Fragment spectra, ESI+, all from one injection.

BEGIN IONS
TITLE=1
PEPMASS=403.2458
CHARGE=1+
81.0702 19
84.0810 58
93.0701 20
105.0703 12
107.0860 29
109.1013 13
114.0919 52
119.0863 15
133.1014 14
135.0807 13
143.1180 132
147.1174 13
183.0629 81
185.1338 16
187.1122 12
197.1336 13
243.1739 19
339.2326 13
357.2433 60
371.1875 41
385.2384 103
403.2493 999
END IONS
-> Small ions: 147.1174 C11H15+, 143.1180 C7H15N2O+, 135.0807 C9H11O+, 133.1014 C10H13+, 119.0863 C9H11+, 114.0919 C6H12NO+, 109.1013 C8H13+, 107.0860 C8H11+, 105.0703 C8H9+, 93.0701 C7H9+, 84.0810 C5H10N+, 81.0702 C6H9+. Formula: undetermined. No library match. Retention time: 579 s.

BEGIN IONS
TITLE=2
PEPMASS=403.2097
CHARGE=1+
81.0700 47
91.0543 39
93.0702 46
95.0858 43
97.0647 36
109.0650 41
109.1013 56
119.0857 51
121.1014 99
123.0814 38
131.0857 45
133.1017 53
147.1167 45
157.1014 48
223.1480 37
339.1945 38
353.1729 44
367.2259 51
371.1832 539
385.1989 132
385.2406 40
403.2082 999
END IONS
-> Small ions: 147.1167 C11H15+, 133.1017 C10H13+, 131.0857 C10H11+, 121.1014 C9H13+, 119.0857 C9H11+, 109.1013 C8H13+, 109.0650 C7H9O+, 97.0647 C6H9O+, 95.0858 C7H11+, 93.0702 C7H9+, 91.0543 C7H7+, 81.0700 C6H9+. Formula: undetermined. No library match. Retention time: 562 s.

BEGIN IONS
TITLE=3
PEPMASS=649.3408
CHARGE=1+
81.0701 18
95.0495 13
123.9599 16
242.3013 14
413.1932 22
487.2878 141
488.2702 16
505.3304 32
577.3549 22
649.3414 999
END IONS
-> Small ions: 95.0495 C6H7O+, 81.0701 C6H9+. Formula: undetermined. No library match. Retention time: 568 s.

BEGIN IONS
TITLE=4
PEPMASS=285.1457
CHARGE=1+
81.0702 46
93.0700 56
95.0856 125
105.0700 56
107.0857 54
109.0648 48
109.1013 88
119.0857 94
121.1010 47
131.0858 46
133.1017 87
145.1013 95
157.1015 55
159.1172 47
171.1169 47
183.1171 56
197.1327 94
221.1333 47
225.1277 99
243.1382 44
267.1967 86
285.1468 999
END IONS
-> Small ions: 171.1169 C13H15+, 159.1172 C12H15+, 133.1017 C10H13+, 131.0858 C10H11+, 121.1010 C9H13+, 119.0857 C9H11+, 109.1013 C8H13+, 109.0648 C7H9O+, 107.0857 C8H11+, 105.0700 C8H9+, 95.0856 C7H11+, 93.0700 C7H9+, 81.0702 C6H9+. Formula: undetermined. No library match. Retention time: 564 s.

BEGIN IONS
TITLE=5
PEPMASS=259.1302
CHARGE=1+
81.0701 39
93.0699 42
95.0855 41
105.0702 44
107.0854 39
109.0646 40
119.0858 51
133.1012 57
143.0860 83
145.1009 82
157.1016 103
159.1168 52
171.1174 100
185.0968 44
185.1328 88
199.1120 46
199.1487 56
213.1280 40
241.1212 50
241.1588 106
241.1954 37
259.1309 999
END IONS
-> Small ions: 159.1168 C12H15+, 133.1012 C10H13+, 119.0858 C9H11+, 109.0646 C7H9O+, 107.0854 C8H11+, 105.0702 C8H9+, 95.0855 C7H11+, 93.0699 C7H9+, 81.0701 C6H9+. Formula: undetermined. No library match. Retention time: 573 s.

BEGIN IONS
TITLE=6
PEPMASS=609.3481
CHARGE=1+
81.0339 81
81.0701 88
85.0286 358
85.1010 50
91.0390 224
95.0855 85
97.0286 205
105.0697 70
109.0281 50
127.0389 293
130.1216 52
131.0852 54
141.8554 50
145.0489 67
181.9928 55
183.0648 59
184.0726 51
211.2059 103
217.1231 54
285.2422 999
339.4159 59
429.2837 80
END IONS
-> Small ions: 131.0852 C10H11+, 127.0389 C6H7O3+, 105.0697 C8H9+, 97.0286 C5H5O2+, 95.0855 C7H11+, 91.0390 C3H7O3+, 85.0286 C4H5O2+, 81.0701 C6H9+, 81.0339 C5H5O+. Formula: undetermined. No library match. Retention time: 568 s.

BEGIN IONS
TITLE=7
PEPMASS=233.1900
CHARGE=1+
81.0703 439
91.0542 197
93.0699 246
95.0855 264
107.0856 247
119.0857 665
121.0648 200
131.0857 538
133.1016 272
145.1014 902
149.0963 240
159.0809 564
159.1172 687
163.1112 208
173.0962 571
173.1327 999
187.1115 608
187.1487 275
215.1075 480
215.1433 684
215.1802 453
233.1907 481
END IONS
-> Small ions: 173.1327 C13H17+, 159.1172 C12H15+, 149.0963 C10H13O+, 133.1016 C10H13+, 131.0857 C10H11+, 121.0648 C8H9O+, 119.0857 C9H11+, 107.0856 C8H11+, 95.0855 C7H11+, 93.0699 C7H9+, 91.0542 C7H7+, 81.0703 C6H9+. Formula: undetermined. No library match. Retention time: 572 s.

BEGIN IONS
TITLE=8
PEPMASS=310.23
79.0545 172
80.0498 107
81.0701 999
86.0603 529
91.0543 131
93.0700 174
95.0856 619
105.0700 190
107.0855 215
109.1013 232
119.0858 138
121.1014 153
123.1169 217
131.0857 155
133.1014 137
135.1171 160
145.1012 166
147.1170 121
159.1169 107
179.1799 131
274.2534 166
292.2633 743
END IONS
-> Small ions: 147.1170 C11H15+, 135.1171 C10H15+, 133.1014 C10H13+, 123.1169 C9H15+, 121.1014 C9H13+, 119.0858 C9H11+, 109.1013 C8H13+, 107.0855 C8H11+, 105.0700 C8H9+, 95.0856 C7H11+, 93.0700 C7H9+, 91.0543 C7H7+, 86.0603 C4H8NO+, 81.0701 C6H9+, 80.0498 C5H6N+, 79.0545 C6H7+. Formula: undetermined. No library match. Retention time: 582 s.

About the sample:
Source given for the study: environmental samples
Instrument: Q Exactive
Sample: extract: PPL solid-phase extraction, methanol elution; material: seawater dissolved organic matter; method: C18 reverse phase, positive ESI, Q Exactive
Study: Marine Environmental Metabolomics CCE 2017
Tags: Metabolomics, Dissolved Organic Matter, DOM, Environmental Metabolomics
